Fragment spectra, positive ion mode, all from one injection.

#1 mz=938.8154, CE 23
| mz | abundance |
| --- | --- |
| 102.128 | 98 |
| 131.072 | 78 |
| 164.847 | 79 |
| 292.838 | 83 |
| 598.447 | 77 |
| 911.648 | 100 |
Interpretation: Best ion formula, uncertain: C60H108NO6+. Elutes at 11.4 min.

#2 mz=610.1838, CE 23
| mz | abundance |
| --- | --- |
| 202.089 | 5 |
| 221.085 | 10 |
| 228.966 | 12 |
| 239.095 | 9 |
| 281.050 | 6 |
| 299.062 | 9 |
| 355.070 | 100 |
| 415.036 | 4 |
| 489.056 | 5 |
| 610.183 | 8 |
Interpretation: Likely siloxane background ion. (p = 0.95). Elutes at 11.4 min.

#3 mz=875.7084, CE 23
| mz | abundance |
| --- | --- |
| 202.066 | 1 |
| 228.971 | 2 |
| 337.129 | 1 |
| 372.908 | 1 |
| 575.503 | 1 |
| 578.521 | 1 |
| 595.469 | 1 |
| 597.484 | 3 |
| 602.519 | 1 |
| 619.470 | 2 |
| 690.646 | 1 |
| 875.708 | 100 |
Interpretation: Best ion formula, uncertain: C55H96NaO6+. Elutes at 11.4 min.
Peak assignments: 575.503: C37H67O4+; 595.469: C37H64NaO4+; 597.484: C37H66NaO4+; 619.470: C39H64NaO4+; 875.708: C55H96NaO6+ (precursor)

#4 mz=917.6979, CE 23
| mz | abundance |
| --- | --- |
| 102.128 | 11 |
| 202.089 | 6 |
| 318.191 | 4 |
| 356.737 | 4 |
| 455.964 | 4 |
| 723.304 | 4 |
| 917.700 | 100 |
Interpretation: Best ion formula, uncertain: C57H98KO6+. Another ion of the same compound would help confirm this. Elutes at 11.4 min.

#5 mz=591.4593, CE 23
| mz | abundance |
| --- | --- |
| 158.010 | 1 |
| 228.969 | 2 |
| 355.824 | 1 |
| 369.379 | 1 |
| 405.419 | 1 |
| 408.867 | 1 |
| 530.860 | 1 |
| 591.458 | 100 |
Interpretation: The ion is C34H64NaO6+. Another ion of the same compound would help confirm this. Elutes at 11.4 min.

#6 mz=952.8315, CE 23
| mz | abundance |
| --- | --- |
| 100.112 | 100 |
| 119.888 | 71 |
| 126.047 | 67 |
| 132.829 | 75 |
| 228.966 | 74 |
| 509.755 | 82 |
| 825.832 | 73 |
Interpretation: Best ion formula, uncertain: C61H110NO6+. Much of the strong signal is not assigned to this ion. Elutes at 11.4 min.

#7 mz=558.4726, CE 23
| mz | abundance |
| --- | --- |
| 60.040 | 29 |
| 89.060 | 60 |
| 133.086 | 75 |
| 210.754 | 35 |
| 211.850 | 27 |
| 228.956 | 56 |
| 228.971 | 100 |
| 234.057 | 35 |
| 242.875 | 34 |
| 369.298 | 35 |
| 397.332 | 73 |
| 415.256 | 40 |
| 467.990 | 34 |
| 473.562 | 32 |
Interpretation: Best ion formula, uncertain: C32H64NO6+. Much of the strong signal is not assigned to this ion. Elutes at 11.4 min.

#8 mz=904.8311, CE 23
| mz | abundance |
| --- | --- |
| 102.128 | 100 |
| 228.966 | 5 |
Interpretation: Best ion formula, uncertain: C57H110NO6+. A better scan would help confirm this. (p = 0.83). Elutes at 11.4 min.

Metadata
Species: Homo sapiens
Instrument: Thermo Orbitrap Exploris 240
Sample: treatment: HCMV infection (TB40/E-GFP); strain: HFF-hTERT fibroblasts; material: cultured fibroblast cells; time: 48 hours post infection; sample source: Primary human fibroblast cells (HFF)
Study: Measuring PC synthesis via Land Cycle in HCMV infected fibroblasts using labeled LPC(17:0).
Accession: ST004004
